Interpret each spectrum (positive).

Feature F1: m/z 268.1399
86.0726;8%,86.0956;22% <C5H12N+ loss of C6H6N4O3>,87.1029;8%,110.0335;7% <C4H4N3O+ loss of C7H14N2O2>,110.0730;7%,119.0349;6% <C5H3N4+ loss of C6H15NO3>,132.1127;7% <C5H14N3O+ loss of C6H4N2O2>,135.0321;14%,136.0607;12% <C5H6N5+ loss of C6H12O3>,137.0459;100% <C5H5N4O+ loss of C6H13NO2>,138.0494;19%,152.0573;7% <C5H6N5O+ loss of C6H12O2>,153.0395;5% <C5H5N4O2+ loss of C6H13NO>,153.0597;8%,210.9488;7%,211.1048;9%
Which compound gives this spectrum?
Likely formula C11H17N5O3 ([M+H]+, ion C11H18N5O3+). Class: Carboxylic acids and derivatives. A better scan would help confirm this. Estimated probability 0.82. Elutes at 0.4 min.

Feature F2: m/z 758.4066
89.9003;12%,115.0679;10%,142.9426;9%,169.0983;9% <C8H13N2O2+>,182.0977;9% <C13H12N+>,199.1156;19%,199.1481;9% <C15H19+>,205.1368;10%,216.1279;10%,217.1338;16% <C13H17N2O+>,227.1017;28% <C10H15N2O4+>,228.1164;9%,229.1162;16%,238.1348;9% <C15H16N3+>,241.0517;9%,245.1248;29% <C9H17N4O4+>,246.1310;10%,247.1253;14%,256.1389;10%,268.1636;14%,269.1686;9%,288.1770;17%,316.9227;9%,323.1638;16%,326.1615;9%,344.1829;100%,345.1875;20%,385.2139;9%,444.3362;9%,471.2200;15%,588.2021;9% <C25H30N7O10+ loss of C12H26>,588.3041;35%,589.3071;23%,665.1998;9%,709.7785;9%,758.3991;29%
Which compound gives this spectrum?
Likely formula C37H55N7O10 ([M+H]+, ion C37H56N7O10+). A better scan would help confirm this. Estimated probability 0.78. Elutes at 3.9 min.
Candidates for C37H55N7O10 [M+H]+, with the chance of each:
- CC(NC(=O)C(N)C(C)C)C(=O)N1CCCC1C(=O)NC(Cc1ccccc1)C(=O)N1CCCC1C(=O)NC(CCC(=O)O)C(=O)NC(C(=O)O)C(C)C (in silico) 0.16
- other 0.84

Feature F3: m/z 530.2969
86.0983;17%,127.0850;39%,129.0497;12%,131.8537;11%,136.0788;17%,151.0251;13%,155.0827;32% <C7H11N2O2+>,156.0835;14%,164.1023;15% <C5H14N3O3+>,181.9851;13%,191.0246;11%,199.1818;14% <C11H23N2O+>,217.1328;18% <C13H17N2O+>,218.9835;14%,227.0989;22% <C5H15N4O6+>,229.0121;13%,229.1551;100% <C11H21N2O3+>,230.1578;17%,231.1619;14%,245.1212;10%,260.0722;13% <C17H10NO2+>,262.0713;14%,284.1367;16% <C11H18N5O4+>,285.1816;13% <C14H25N2O4+>,302.1545;11%,303.1470;10%,320.9485;12%,328.1393;12% <C16H18N5O3+>,329.1736;11%,332.9351;13%,333.1237;10%,347.1274;11%,350.1254;10%,369.0821;13%,401.2088;10% <C22H29N2O5+ loss of C5H11N3O>,425.3605;13%
Annotation?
Ion formula probably C27H40N5O6+. A better scan would help confirm this. Estimated probability 0.81. Elutes at 4.0 min.
Candidates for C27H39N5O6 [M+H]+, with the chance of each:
- CCC(C)C(NC(=O)C1CCCN1C(=O)C(Cc1ccccc1)NC(=O)C1CCCN1C(=O)CN)C(=O)O 0.13
- CC(C)CC(NC(=O)C1CCCN1C(=O)C(Cc1ccccc1)NC(=O)C1CCCN1C(=O)CN)C(=O)O 0.08
- CC=C(NC(=O)C(C)N)C(=O)NC(Cc1ccccc1)C(=O)N1CCCC1C(=O)NC(CC(C)C)C(=O)O (in silico) 0.03
- other 0.76

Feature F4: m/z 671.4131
86.0948;10%,102.0525;10%,115.0341;7%,120.0815;16% <C8H10N+>,131.0791;8%,171.0295;7%,171.1647;9%,183.1486;8% <C10H19N2O+>,187.1083;9% <C8H15N2O3+>,197.1368;7%,198.1401;8%,199.1403;7%,215.1417;10%,217.1355;14%,218.1407;8% <C11H16N5+>,232.0883;7%,234.1674;9%,247.1302;7%,298.1123;7% <C11H16N5O5+>,328.1798;8% <C22H22N3+>,360.2029;13%,368.0527;10%,372.7737;7%,376.2174;15% <C15H30N5O6+>,377.2223;17% <C24H29N2O2+>,391.1171;7%,444.1532;8% <C20H22N5O7+>,447.4185;9%,463.1541;13%,473.2745;100%,474.2757;39%,475.0974;7%,475.2815;15%,549.6053;7%,626.2205;8%,659.3342;7%
Identity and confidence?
Ion formula probably C35H55N6O7+. Estimated probability 0.60. Elutes at 4.3 min.
Candidates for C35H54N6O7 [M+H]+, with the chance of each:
- CC(C)CC(NC(=O)C(Cc1ccccc1)NC(=O)C1CCCN1C(=O)C1CCCN1C(=O)C(NC(=O)C(N)C(C)C)C(C)C)C(=O)O 0.14
- CC(C)CC(NC(=O)C(N)Cc1ccccc1)C(=O)NC(C(=O)N1CCCC1C(=O)N1CCCC1C(=O)NC(C(=O)O)C(C)C)C(C)C 0.03
- other 0.83

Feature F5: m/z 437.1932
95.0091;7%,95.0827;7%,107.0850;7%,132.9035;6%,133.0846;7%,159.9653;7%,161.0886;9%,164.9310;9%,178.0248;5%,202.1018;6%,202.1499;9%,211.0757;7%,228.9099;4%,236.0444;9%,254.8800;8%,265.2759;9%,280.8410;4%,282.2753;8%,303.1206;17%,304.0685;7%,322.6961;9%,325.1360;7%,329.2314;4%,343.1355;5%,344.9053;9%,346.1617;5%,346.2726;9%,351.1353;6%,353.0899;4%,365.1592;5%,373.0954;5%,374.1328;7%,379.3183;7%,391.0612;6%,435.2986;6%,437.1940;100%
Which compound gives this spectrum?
Ion formula probably C24H30NaO6+. Elutes at 6.1 min.

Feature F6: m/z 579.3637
117.0899;7% <C6H13O2+>,119.0837;6%,131.0107;9% <C6H4NaO2+>,133.0733;11%,135.1221;8%,139.1703;7%,202.9536;6%,211.9375;6%,241.1850;9%,252.2720;14%,252.3005;10%,254.1573;7%,255.0010;7%,263.0824;9%,264.2768;9%,282.2791;25%,283.2833;8%,284.9874;6%,294.0315;7%,299.1581;11%,300.0647;5%,300.2870;6%,301.1769;100% <C17H26NaO3+>,301.2884;8%,302.1816;7%,303.1849;6%,323.1573;6%,356.0700;9%,376.9377;9%,386.1790;7%,447.0482;7%,449.0216;8%,489.0238;9%,504.3564;6%,514.1580;6%,560.4744;7%
What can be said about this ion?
Ion formula C34H52NaO6+; adduct and structure open. A better scan would help confirm this. Estimated probability 0.92. Elutes at 6.5 min.

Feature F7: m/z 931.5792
135.1174;5% <C10H15+>,175.1089;7% <C7H15N2O3+>,198.0476;7%,198.2182;6%,209.8763;8%,216.0553;8% <C5H16NO4P2+>,261.0133;7%,294.2812;7% <C19H36NO+>,295.2769;6% <C18H35N2O+>,307.2628;6% <C20H35O2+>,309.2032;8% <C13H29N2O6+>,323.1573;6%,325.2733;32% <C20H37O3+>,325.3264;5%,326.2792;20%,327.2775;6%,332.8813;5%,339.2915;6%,347.3244;5% <C19H43N2O3+>,405.2430;10%,448.2842;26%,449.2831;9%,466.1317;8%,466.1832;5%,466.2941;100%,467.2946;35%,468.2929;8%,469.9377;5%,488.2706;7%,493.1249;8%,510.2543;9%,656.9929;6%,686.7784;6%,783.0202;6%,807.0778;7%,911.0760;6%
Best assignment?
Ion formula probably C44H89N2O14P2+. A better scan would help confirm this. Estimated probability 0.79. Elutes at 6.6 min.

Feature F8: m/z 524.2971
81.0686;22% <C6H9+>,88.0406;11% <C3H6NO2+>,98.9841;11% <H4O4P+>,99.0467;9%,124.1077;11%,124.9329;9%,135.1176;21% <C10H15+>,155.0128;20%,173.0211;8% <C3H10O6P+>,174.8224;7%,184.0807;7% <C5H14NO6+>,186.0222;9%,245.0285;9%,245.1467;9%,247.2480;13%,260.0508;9%,265.2573;11%,266.2519;10%,269.2020;9%,273.9948;11%,282.2726;9%,289.2114;9%,298.1672;10% <C15H24NO5+>,310.9677;10%,327.2303;9%,332.6532;9%,339.2905;100% <C21H39O3+ loss of C3H8NO6P>,340.2882;25%,352.2934;9%,353.1281;8%,371.1696;9%,433.1787;9%,437.3384;7%,469.2834;9%,491.1785;8%,495.0033;9%
Identity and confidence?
A weak lead: LPS 18:1, C24H46NO9P, [M+H]+. Estimated probability 0.56. Elutes at 6.8 min.

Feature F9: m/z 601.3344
95.0856;14% <C7H11+>,98.1130;11%,98.9856;23%,109.0275;13% <C6H5O2+>,109.1023;12% <C8H13+>,111.1256;9%,116.0746;13%,137.1351;13%,139.0717;11%,155.0090;21%,156.0115;12%,163.0018;11%,169.9651;10%,173.0203;29% <C3H10O6P+>,189.1065;11%,201.1846;12% <C12H25O2+>,252.0005;11%,260.8623;11%,261.0344;13%,283.1312;12%,300.1335;10%,317.0597;9%,335.0645;13%,337.0752;13%,341.3058;100% <C21H41O3+>,342.3094;47%,343.3099;25%,379.2296;13% <C18H35O8+>,401.1698;9%,421.2672;14%,422.2673;11%,468.2670;14%,473.2745;12% <C24H41O9+ loss of C3H13O3P>,485.2727;9% <C25H41O9+ loss of C2H13O3P>,507.1591;12%,526.0898;9%
Identity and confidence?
A weak lead: LPI 18:0, C27H53O12P, [M+H]+. Estimated probability 0.58. Elutes at 7.1 min.

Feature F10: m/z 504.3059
97.0585;10%,113.1295;11%,118.0836;13%,120.9648;10%,136.0675;12%,164.0058;8%,177.0052;13%,179.9797;11%,184.0750;11% <C12H10NO+>,194.9981;20%,196.0078;25%,222.8929;9%,229.1899;8%,265.1823;8%,285.2726;9%,332.1740;11%,341.3033;48% <C21H41O3+ loss of C2H7NNaO4P>,342.3072;49%,343.3089;9%,346.1730;9% <C14H30NNaO5P+ loss of C9H18O2>,378.6569;11%,381.2962;12% <C21H42NaO4+ loss of C2H6NO3P>,382.3037;17%,405.2332;8%,410.3070;9%,431.2399;10%,443.2591;18%,444.2708;8%,458.2936;9%,461.2624;100% <C21H43NaO7P+ loss of C2H5N>,462.2667;58%,462.7130;10%,463.2737;10%,464.3093;10%,496.1620;9%,504.3016;20% <C23H48NNaO7P+ (precursor)>
Identity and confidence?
Likely the lipid LPE 18:0 (C23H48NO7P, [M+Na]+). Estimated probability 0.75. Elutes at 7.3 min.

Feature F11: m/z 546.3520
84.0887;12%,85.0851;8%,86.0947;12%,89.0618;14%,104.1064;44% <C5H14NO+>,133.0871;8%,146.9821;39% <C2H5NaO4P+>,147.0069;12%,155.0806;11%,165.0921;9% <C10H13O2+>,187.0945;8% <C7H16NaO4+>,196.8631;8%,208.1346;9% <C12H18NO2+>,211.1366;9%,233.0642;10%,270.1647;9%,282.0252;9%,291.2361;8%,292.2344;9%,319.2241;10%,323.2144;10%,335.2572;10% <C19H36NaO3+>,341.3123;28%,342.3189;12%,359.2013;11%,375.1836;8%,377.2039;8% <C16H35NaO6P+ loss of C10H19NO>,443.2509;17% <C21H41NaO6P+ loss of C5H13NO>,443.3152;8%,460.3130;9% <C22H48NNaO5P+ loss of C4H6O2>,487.2783;100% <C23H45NaO7P+ loss of C3H9N>,488.2820;25%,488.3381;8%,489.2649;9%,489.3068;12%,529.3228;8% <C26H51NaO7P+ loss of NH3>
What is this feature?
Likely the lipid LPC 18:0 (C26H54NO7P, [M+Na]+). Estimated probability 0.86. Elutes at 7.4 min.

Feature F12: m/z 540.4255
95.0849;7% <C7H11+>,101.0190;6%,102.0887;12%,109.1025;7% <C8H13+>,117.0902;8% <C6H13O2+>,124.1166;6%,124.9996;11%,133.0873;7%,146.0592;7% <C9H8NO+>,174.8647;8%,184.0736;14%,196.2031;7%,213.0506;7%,225.1666;9%,264.2704;7% <C18H34N+>,270.0934;7%,282.2818;7%,283.1653;8%,283.2674;15%,283.3091;8%,284.2702;8%,284.2921;6%,290.9959;6%,297.2414;8% <C18H33O3+>,301.2849;7%,313.1909;6%,340.3191;100% <C21H42NO2+>,341.3268;16%,366.3304;8%,369.2782;7%,389.2484;6%,391.2668;8%,412.8082;7%,422.2928;8%,538.4043;7%,540.4285;16% <C31H58NO6+ (precursor)>
Annotation?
Ion formula probably C31H58NO6+. A better scan would help confirm this. Estimated probability 0.88. Elutes at 7.8 min.

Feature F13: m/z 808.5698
125.8389;7%,146.9831;6% <C4H4O4P+>,151.0061;6%,179.1384;7%,184.0748;100%,185.0732;7%,207.2327;6%,217.1116;6%,232.0916;7%,252.2630;7%,274.9171;8%,281.1252;6%,351.2519;8% <C21H35O4+>,353.2554;7% <C17H37O7+>,376.2573;7%,388.2254;7%,402.1946;6%,407.2454;6%,443.2659;6% <C23H39O8+>,456.2458;7%,497.3505;8% <C28H49O7+>,537.3808;7%,587.4525;8% <C33H63O8+>,626.5969;6%,650.4344;6% <C33H65NO9P+ loss of C9H18O2>,651.4368;8%,654.8863;6%,690.4911;6%,691.4795;8%,708.4368;6%,713.6207;6%,733.6248;7%,762.5043;6%,773.5460;8%,790.5427;13%,808.5690;11% <C42H83NO11P+ (precursor)>
Identity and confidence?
Ion formula probably C42H83NO11P+. Class: Glycerophospholipids. Estimated probability 0.75. Elutes at 7.8 min.
Candidates, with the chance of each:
- CCCCCCCCCCCCCCCC(=O)OCC(COP(=O)([O-])OCC[N+](C)(C)C)OC(=O)CCCCCCCC1OOC(CCCCCCCC)O1 as [M+H]+ 0.38
- CCCCCCCCCCCCCCCC(=O)OCC(COP(=O)(O)OCC[N+](C)(C)C)OC(=O)CCCCCCCC1OOOC1CCCCCCCC as [M]+ 0.06
- other 0.56

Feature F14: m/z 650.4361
120.8494;8%,184.0723;100% <C5H15NO4P+>,185.0759;17%,211.1079;9% <C8H20O4P+>,228.1288;7%,241.1108;5%,242.2820;9%,250.1546;8% <C11H25NO3P+>,254.8295;7%,264.2637;7%,270.9690;6%,283.1207;6%,301.3020;8%,308.9899;8%,314.8740;6%,333.1169;6%,340.1890;7%,350.2980;7%,357.1711;13% <C21H25O5+>,376.1660;7%,376.2494;12%,421.3160;6%,462.2861;5% <C19H45NO9P+ loss of C14H20>,468.3702;5% <C27H50NO5+ loss of C6H15O4P>,478.3303;10% <C24H49NO6P+ loss of C9H16O3>,484.9920;5%,505.3610;7%,509.4537;6% <C32H61O4+ loss of CH4NO5P>,519.2637;6%,565.3886;7% <C29H58O8P+ loss of C4H7NO>,567.3898;6%,575.4249;7%,593.0093;7%,648.3339;8%,648.5110;5%,650.4452;12% <C33H65NO9P+ (precursor)>
Identity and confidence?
A weak lead: PC 25:1;O, C33H64NO9P, [M+H]+. A better scan would help confirm this. Estimated probability 0.70. Elutes at 7.9 min.

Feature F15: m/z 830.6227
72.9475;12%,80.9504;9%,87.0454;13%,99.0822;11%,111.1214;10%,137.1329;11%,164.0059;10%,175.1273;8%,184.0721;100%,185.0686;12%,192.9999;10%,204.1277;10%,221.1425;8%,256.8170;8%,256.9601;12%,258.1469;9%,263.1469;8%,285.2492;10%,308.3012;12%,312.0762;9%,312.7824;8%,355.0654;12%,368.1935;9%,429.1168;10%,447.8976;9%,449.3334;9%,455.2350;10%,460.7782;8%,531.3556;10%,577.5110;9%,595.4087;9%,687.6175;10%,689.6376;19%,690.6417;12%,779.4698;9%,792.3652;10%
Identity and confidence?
Fragments with one fitting formula: 137.1329 C10H17+, 87.0454 C4H7O2+. No confident formula. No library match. Elutes at 7.9 min.

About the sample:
Species named by the depositors: Homo sapiens
Instrument: maXis
Preparation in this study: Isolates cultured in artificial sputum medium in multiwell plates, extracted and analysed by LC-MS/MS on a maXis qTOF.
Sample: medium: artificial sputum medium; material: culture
Project: CF Strains ASM Media
